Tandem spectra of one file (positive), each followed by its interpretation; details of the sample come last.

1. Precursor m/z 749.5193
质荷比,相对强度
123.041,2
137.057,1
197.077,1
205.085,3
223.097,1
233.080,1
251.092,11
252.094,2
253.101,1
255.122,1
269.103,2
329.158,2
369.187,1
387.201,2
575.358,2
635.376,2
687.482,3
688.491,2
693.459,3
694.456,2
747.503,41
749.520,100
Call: Ranked ion formulas (unconfirmed): C41H74NaO10+ (100% of fragment height). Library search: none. RT 7.6 min.

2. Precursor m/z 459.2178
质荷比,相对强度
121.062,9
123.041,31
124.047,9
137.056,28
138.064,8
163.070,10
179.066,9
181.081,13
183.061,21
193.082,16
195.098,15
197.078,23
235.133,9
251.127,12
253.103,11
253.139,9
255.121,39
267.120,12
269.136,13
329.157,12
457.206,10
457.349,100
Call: Likely magnesium adduct ion: MgC16H38N3O8Cl+. (p = 0.85). RT 7.8 min.

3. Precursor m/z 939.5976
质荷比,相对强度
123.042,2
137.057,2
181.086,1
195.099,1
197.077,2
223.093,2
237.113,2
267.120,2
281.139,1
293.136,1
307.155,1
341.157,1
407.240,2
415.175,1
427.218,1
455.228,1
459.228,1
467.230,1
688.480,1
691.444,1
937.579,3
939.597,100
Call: Ion formula probably C56H84NaO10+. This ion alone may not settle the call. (p = 0.74). RT 7.0 min.
Annotated peaks: m/z 939.597 precursor | m/z 691.444 C39H63O10+ | m/z 455.228 C23H35O9+ | m/z 307.155 C17H23O5+ | m/z 281.139 C15H21O5+ | m/z 267.120 C12H20NaO5+ | m/z 223.093 C10H16NaO4+

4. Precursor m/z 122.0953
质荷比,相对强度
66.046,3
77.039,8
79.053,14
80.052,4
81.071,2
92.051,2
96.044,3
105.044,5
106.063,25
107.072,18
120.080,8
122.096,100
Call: Ion C8H12N+, likely [M+H]+ of C8H11N; structure open. RT 8.1 min.

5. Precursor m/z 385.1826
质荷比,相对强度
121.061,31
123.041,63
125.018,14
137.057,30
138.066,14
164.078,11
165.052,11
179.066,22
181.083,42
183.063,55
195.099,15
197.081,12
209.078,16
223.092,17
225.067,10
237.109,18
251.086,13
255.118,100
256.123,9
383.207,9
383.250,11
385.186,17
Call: Ion formula probably C17H30NaO8+. (p = 0.60). RT 8.1 min.
Annotated peaks: m/z 385.186 precursor | m/z 251.086 C11H16NaO5+ | m/z 183.063 C7H12NaO4+ | m/z 165.052 C7H10NaO3+ | m/z 121.061 C6H10NaO+

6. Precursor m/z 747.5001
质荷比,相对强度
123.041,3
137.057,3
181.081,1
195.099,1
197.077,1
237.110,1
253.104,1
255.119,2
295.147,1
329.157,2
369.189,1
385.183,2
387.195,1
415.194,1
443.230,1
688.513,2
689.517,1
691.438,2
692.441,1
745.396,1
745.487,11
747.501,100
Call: Neutral losses: C4H8 to 691.438. Ranked ion formulas (unconfirmed): C41H72NaO10+ (89% of fragment height). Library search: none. RT 7.5 min.

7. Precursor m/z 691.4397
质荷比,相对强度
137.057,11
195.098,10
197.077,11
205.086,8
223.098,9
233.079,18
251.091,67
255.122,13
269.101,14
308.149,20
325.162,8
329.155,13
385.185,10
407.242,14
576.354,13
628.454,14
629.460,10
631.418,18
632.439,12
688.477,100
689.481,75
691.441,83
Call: Ion C37H64NaO10+, likely [M+Na]+ of C37H64O10; structure open. RT 7.1 min.

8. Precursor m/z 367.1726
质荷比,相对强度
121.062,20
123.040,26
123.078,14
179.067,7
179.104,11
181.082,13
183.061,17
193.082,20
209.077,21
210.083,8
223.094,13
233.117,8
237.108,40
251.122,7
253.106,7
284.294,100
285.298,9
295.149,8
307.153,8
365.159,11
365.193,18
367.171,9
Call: Ion formula probably C19H27O7+. A better scan would help confirm this. Some main peaks are unassigned, so the spectrum may be mixed. RT 7.2 min.

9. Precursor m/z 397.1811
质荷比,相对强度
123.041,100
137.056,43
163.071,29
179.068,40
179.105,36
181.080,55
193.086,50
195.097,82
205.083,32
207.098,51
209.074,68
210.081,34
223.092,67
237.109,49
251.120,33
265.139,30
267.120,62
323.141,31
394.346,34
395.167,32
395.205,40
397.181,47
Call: Ion formula probably C18H30NaO8+. A better scan would help confirm this. RT 7.7 min.

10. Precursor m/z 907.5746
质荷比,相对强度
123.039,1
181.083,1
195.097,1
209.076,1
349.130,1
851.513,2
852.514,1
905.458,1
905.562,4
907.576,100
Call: Ion formula probably C48H84NaO14+. A better scan would help confirm this. RT 7.4 min.

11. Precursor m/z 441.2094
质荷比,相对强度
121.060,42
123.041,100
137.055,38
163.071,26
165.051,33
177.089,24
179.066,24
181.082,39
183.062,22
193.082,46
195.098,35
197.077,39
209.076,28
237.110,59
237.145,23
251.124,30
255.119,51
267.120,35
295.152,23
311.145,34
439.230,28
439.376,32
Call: Ion C20H34NaO9+, likely [M+Na]+ of C20H34O9; structure open. A better scan would help confirm this. (p = 0.81). RT 7.3 min.
Annotated peaks: m/z 311.145 C14H24NaO6+ | m/z 251.124 C12H20NaO4+ | m/z 237.145 C12H22NaO3+ | m/z 193.082 C9H14NaO3+ | m/z 183.062 C7H12NaO4+ | m/z 179.066 C8H12NaO3+ | m/z 165.051 C7H10NaO3+

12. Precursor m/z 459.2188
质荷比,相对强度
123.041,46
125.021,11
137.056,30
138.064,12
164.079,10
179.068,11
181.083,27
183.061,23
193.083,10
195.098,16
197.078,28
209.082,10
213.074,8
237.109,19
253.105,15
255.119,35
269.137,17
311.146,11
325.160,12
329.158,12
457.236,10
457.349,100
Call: Likely magnesium adduct ion: MgC16H38N3O8Cl+. (p = 0.85). RT 8.2 min.

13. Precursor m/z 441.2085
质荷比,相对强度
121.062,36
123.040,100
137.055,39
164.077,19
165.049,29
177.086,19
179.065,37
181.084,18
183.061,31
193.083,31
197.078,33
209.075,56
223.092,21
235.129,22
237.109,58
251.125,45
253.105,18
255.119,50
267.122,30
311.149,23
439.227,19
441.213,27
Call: Ion C20H34NaO9+, likely [M+Na]+ of C20H34O9; structure open. A better scan would help confirm this. (p = 0.81). RT 7.9 min.
Annotated peaks: m/z 441.213 precursor | m/z 311.149 C16H23O6+ | m/z 251.125 C12H20NaO4+ | m/z 235.129 C12H20NaO3+ | m/z 193.083 C9H14NaO3+ | m/z 183.061 C7H12NaO4+ | m/z 121.062 C6H10NaO+

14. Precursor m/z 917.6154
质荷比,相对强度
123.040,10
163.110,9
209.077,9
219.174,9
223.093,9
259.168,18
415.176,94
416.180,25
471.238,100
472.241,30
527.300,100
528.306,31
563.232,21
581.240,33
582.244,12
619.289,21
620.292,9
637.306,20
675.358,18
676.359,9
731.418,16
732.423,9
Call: [M+H]+ of C56H84O10; best candidate, uncertain: CC(C)(C)c1cc(CCC(=O)OCC(CO)(COC(=O)CCc2cc(C(C)(C)C)c(O)c(C(C)(C)C)c2)COC(=O)CCc2cc(C(C)(C)C)c(O)c(C(C)(C)C)c2)cc(C(C)(C)C)c1O. A better scan would help confirm this. (p = 0.60). RT 7.0 min.
Structure candidates for C56H84O10 [M+H]+, most likely first: CC(C)(C)c1cc(CCC(=O)OCC(CO)(COC(=O)CCc2cc(C(C)(C)C)c(O)c(C(C)(C)C)c2)COC(=O)CCc2cc(C(C)(C)C)c(O)c(C(C)(C)C)c2)cc(C(C)(C)C)c1O, p=60% | none of these, p=40%
Annotated peaks: m/z 731.418 C44H59O9+ | m/z 619.289 C36H43O9+ | m/z 581.240 C32H37O10+ | m/z 527.300 C31H43O7+ | m/z 471.238 C27H35O7+ | m/z 415.176 C23H27O7+ | m/z 259.168 C17H23O2+ | m/z 219.174 C15H23O+ | m/z 163.110 C11H15O+

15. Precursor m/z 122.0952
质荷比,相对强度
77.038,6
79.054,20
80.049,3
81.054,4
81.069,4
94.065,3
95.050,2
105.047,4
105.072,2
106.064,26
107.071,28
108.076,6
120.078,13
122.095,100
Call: Ion C8H12N+, likely [M+H]+ of C8H11N; structure open. (p = 0.89). RT 7.4 min.
Structure candidates for C8H11N [M+H]+, most likely first: 2,4,6-Trimethylpyridine, Cc1cc(C)nc(C)c1, p=21% | 3,5-Xylidine, Cc1cc(C)cc(N)c1, p=4% | 2,3-Xylidine, Cc1cccc(N)c1C, p=3% | 2,4-Dimethylaniline, Cc1ccc(N)c(C)c1, p=3% | none of these, p=69%
Annotated peaks: m/z 122.095 precursor | m/z 106.064 C7H8N+ (CH4 lost) | m/z 94.065 C6H8N+ (C2H4 lost) | m/z 81.069 C6H9+ (C2H3N lost) | m/z 80.049 C5H6N+ (C3H6 lost) | m/z 79.054 C6H7+ (C2H5N lost) | m/z 77.038 C6H5+ (C2H7N lost)

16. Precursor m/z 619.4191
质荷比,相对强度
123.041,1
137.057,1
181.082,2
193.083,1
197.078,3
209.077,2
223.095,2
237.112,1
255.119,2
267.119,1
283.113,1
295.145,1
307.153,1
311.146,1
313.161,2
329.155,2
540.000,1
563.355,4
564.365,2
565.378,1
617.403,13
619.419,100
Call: Neutral losses: C4H8 to 563.355. Ranked ion formulas (unconfirmed): C34H60NaO8+ (92% of fragment height). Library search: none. RT 7.1 min.

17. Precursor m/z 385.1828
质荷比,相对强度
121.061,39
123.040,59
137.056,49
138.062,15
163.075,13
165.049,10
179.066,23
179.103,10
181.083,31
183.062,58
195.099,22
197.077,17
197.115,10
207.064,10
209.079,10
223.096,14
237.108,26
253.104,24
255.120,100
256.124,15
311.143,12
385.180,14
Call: Ion formula probably C17H30NaO8+. (p = 0.60). RT 7.5 min.
Annotated peaks: m/z 385.180 precursor | m/z 253.104 C11H18NaO5+ | m/z 207.064 C11H11O4+ | m/z 197.115 C9H18NaO3+ | m/z 183.062 C7H12NaO4+ | m/z 179.103 C9H16NaO2+ | m/z 163.075 C10H11O2+ | m/z 121.061 C6H10NaO+

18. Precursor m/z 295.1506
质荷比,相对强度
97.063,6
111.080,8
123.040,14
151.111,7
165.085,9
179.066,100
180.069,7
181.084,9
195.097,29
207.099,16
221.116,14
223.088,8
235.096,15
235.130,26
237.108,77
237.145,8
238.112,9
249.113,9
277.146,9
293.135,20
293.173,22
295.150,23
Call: Ion formula probably C14H24NaO5+. (p = 0.80). RT 7.5 min.
Structure candidates for C14H24O5 [M+Na]+, most likely first: 1,2-bis[(4S)-2,2-dimethyl-1,3-dioxolan-4-yl]but-3-en-2-ol, C=CC(O)(CC1COC(C)(C)O1)C1COC(C)(C)O1, p=16% | none of these, p=84%
Annotated peaks: m/z 295.150 precursor | m/z 237.145 C12H22NaO3+ (C2H2O2 lost) | m/z 235.130 C12H20NaO3+ (C2H4O2 lost) | m/z 221.116 C13H17O3+ (CH7NaO2 lost) | m/z 207.099 C10H16NaO3+ (C4H8O2 lost) | m/z 179.066 C8H12NaO3+ | m/z 151.111 C10H15O+ | m/z 111.080 C7H11O+

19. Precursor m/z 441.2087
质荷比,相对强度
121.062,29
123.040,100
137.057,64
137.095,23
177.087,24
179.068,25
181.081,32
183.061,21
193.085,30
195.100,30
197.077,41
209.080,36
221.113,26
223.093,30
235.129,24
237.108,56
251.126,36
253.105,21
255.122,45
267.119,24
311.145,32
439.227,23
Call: Ion C20H34NaO9+, likely [M+Na]+ of C20H34O9; structure open. A better scan would help confirm this. (p = 0.81). RT 6.9 min.
Annotated peaks: m/z 311.145 C14H24NaO6+ | m/z 267.119 C12H20NaO5+ | m/z 235.129 C12H20NaO3+ | m/z 223.093 C10H16NaO4+ | m/z 221.113 C11H18NaO3+ | m/z 193.085 C11H13O3+ | m/z 183.061 C7H12NaO4+ | m/z 179.068 C8H12NaO3+ | m/z 177.087 C9H14NaO2+ | m/z 137.095 C9H13O+ | m/z 121.062 C6H10NaO+

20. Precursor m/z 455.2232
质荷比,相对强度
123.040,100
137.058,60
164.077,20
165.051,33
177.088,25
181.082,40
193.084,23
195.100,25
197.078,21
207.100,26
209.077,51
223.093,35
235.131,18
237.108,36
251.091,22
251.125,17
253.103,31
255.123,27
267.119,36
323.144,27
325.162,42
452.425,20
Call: Ion C21H36NaO9+, likely [M+Na]+ of C21H36O9; structure open. A better scan would help confirm this. (p = 0.72). RT 8.2 min.
Annotated peaks: m/z 323.144 C15H24NaO6+ | m/z 267.119 C12H20NaO5+ | m/z 253.103 C11H18NaO5+ | m/z 251.125 C12H20NaO4+ | m/z 223.093 C10H16NaO4+ | m/z 177.088 C9H14NaO2+ | m/z 165.051 C7H10NaO3+

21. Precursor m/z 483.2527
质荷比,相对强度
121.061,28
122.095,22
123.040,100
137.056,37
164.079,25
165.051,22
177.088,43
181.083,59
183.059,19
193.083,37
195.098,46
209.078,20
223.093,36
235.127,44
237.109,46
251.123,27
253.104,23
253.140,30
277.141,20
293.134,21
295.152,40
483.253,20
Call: Ion formula probably C23H40NaO9+. A better scan would help confirm this. (p = 0.68). RT 7.8 min.
Annotated peaks: m/z 293.134 C14H22NaO5+ | m/z 277.141 C14H22NaO4+ | m/z 253.140 C12H22NaO4+ | m/z 253.104 C11H18NaO5+ | m/z 251.123 C12H20NaO4+ | m/z 223.093 C10H16NaO4+ | m/z 193.083 C9H14NaO3+ | m/z 177.088 C9H14NaO2+ | m/z 165.051 C7H10NaO3+

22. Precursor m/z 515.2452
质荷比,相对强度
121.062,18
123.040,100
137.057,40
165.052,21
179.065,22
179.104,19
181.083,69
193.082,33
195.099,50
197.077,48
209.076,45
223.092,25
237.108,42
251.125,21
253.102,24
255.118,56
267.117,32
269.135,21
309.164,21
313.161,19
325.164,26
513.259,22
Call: Ion formula probably C23H40NaO11+. A better scan would help confirm this. (p = 0.67). RT 7.9 min.
Annotated peaks: m/z 313.161 C14H26NaO6+ | m/z 309.164 C15H26NaO5+ | m/z 269.135 C12H22NaO5+ | m/z 267.117 C21H15+ | m/z 253.102 C20H13+ | m/z 251.125 C12H20NaO4+ | m/z 223.092 C10H16NaO4+ | m/z 193.082 C9H14NaO3+ | m/z 179.104 C9H16NaO2+ | m/z 165.052 C7H10NaO3+ | m/z 121.062 C6H10NaO+

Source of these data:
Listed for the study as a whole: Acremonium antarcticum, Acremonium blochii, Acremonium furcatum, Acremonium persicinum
MS platform: impact HD
Preparation in this study: Fungi grown on Cheerios-based medium, extracted, analysed by LC-MS/MS on a Bruker impact HD QTOF.
Study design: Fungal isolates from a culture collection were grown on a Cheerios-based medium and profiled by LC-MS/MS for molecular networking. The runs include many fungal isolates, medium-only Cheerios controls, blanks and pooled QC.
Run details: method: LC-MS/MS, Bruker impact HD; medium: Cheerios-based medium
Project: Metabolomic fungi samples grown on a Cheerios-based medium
